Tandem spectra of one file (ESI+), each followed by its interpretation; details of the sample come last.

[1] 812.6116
    picco 184.097 int. 100 [C9H14NO3+]
    picco 185.202 int. 6
    picco 627.673 int. 4
    picco 671.900 int. 3
    picco 751.641 int. 11
    picco 752.687 int. 49
    picco 753.670 int. 4
Call: Tentative composition C44H88NNaO8P+. This scan alone may not settle the call. Estimated probability 0.64. It comes off at 1255 s.

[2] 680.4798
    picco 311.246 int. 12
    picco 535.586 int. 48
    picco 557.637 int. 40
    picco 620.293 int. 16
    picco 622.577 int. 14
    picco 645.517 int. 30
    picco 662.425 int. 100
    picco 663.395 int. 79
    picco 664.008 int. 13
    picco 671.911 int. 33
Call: Tentative composition C42H67NO4P+. This ion alone may not settle the call. It comes off at 1274 s.

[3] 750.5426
    picco 361.290 int. 22 [C27H37+]
    picco 364.253 int. 23
    picco 387.344 int. 10
    picco 390.269 int. 100
    picco 390.895 int. 2
    picco 609.545 int. 3
    picco 732.619 int. 18
Call: Probably PE 38:4, C43H78NO8P, as [M+H-H2O]+. Estimated probability 0.81. It comes off at 1222 s.

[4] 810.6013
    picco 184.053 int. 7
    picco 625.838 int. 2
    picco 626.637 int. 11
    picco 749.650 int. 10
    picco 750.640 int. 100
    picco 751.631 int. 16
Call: Tentative composition C46H85NO8P+. Some main peaks are unassigned, so the spectrum may be mixed. It comes off at 1255 s.

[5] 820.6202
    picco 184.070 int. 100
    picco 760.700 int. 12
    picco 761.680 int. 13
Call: The ion is C48H87NO7P+. This scan alone may not settle the call. It comes off at 1284 s.

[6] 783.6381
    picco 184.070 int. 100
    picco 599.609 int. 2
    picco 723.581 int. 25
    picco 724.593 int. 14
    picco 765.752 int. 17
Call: Tentative composition C45H88N2O6P+. This scan alone may not settle the call. It comes off at 1243 s.

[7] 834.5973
    picco 146.982 int. 38 [C2H5NaO4P+]
    picco 491.254 int. 3
    picco 629.552 int. 23 [C41H73O4+]
    picco 651.533 int. 100
    picco 775.526 int. 56 [C43H77NaO8P+]
    picco 834.601 int. 34 [C46H86NNaO8P+ (precursor)]
Call: Tentative composition C46H86NNaO8P+. Likely class: Glycerophospholipids. Estimated probability 0.59. It comes off at 1287 s.

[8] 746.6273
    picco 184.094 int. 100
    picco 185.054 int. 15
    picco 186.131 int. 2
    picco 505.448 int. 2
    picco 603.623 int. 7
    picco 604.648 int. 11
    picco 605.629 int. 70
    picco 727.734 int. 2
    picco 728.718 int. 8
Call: Tentative composition C42H86N2O6P+. The selected precursor is its M+1 isotope peak. It comes off at 1277 s.

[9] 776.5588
    picco 184.078 int. 4
    picco 385.322 int. 31
    picco 392.332 int. 100 [C28H42N+]
    picco 635.622 int. 3
    picco 651.631 int. 10
    picco 652.606 int. 7
    picco 758.621 int. 16
Call: The ion is C45H79NO7P+. This scan alone may not settle the call. Estimated probability 0.92. It comes off at 1288 s.

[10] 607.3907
    picco 383.142 int. 2
    picco 439.204 int. 24 [C26H32O4P+]
    picco 495.267 int. 100 [C30H40O4P+]
    picco 551.330 int. 26 [C34H48O4P+]
    picco 607.393 int. 2 [C38H56O4P+ (precursor)]
Call: Ion C38H56O4P+, likely [M+H]+ of C38H55O4P; structure open. Estimated probability 0.88. It comes off at 1270 s.
Candidates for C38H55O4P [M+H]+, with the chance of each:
  CC(C)(C)c1ccc(OP(=O)(Oc2ccc(C(C)(C)C)cc2C(C)(C)C)Oc2ccc(C(C)(C)C)cc2C(C)(C)C)cc1 (in silico): 16%
  (2-tert-butylphenyl) bis(2,4-ditert-butylphenyl) phosphate, CC(C)(C)c1ccc(OP(=O)(Oc2ccccc2C(C)(C)C)Oc2ccc(C(C)(C)C)cc2C(C)(C)C)c(C(C)(C)C)c1: 4%
  other: 80%

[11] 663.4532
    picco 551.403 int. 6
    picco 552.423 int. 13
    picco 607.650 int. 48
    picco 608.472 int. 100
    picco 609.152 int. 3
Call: The ion is C42H64O4P+. This scan alone may not settle the call. Some main peaks are unassigned, so the spectrum may be mixed. It comes off at 1267 s.

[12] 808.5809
    picco 146.982 int. 86 [C2H5NaO4P+]
    picco 184.074 int. 10
    picco 465.238 int. 6 [C23H39NaO6P+]
    picco 603.535 int. 46 [C39H71O4+]
    picco 625.517 int. 100
    picco 749.510 int. 29 [C41H75NaO8P+]
    picco 808.585 int. 10 [C44H84NNaO8P+ (precursor)]
Call: Ion C44H84NNaO8P+, likely [M+Na]+ of C44H84NO8P; structure open. Estimated probability 0.70. It comes off at 1260 s.

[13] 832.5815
    picco 146.982 int. 43 [C2H5NaO4P+]
    picco 341.306 int. 9 [C21H41O3+]
    picco 489.238 int. 5 [C25H39NaO6P+]
    picco 627.535 int. 16
    picco 649.517 int. 100
    picco 773.510 int. 13 [C43H75NaO8P+]
    picco 832.584 int. 3 [C46H84NNaO8P+ (precursor)]
Call: A weak lead: PC 38:4, C46H84NO8P, [M+Na]+. Estimated probability 0.50. It comes off at 1248 s.

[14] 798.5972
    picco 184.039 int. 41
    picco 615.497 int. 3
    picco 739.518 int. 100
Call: Tentative composition C45H85NO8P+. This scan alone may not settle the call. It comes off at 1232 s.

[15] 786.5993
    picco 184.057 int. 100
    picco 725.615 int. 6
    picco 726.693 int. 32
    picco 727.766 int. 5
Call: Tentative composition C44H85NO8P+. It comes off at 1226 s.

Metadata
Mass spectrometer: LTQ Velos ETD
Study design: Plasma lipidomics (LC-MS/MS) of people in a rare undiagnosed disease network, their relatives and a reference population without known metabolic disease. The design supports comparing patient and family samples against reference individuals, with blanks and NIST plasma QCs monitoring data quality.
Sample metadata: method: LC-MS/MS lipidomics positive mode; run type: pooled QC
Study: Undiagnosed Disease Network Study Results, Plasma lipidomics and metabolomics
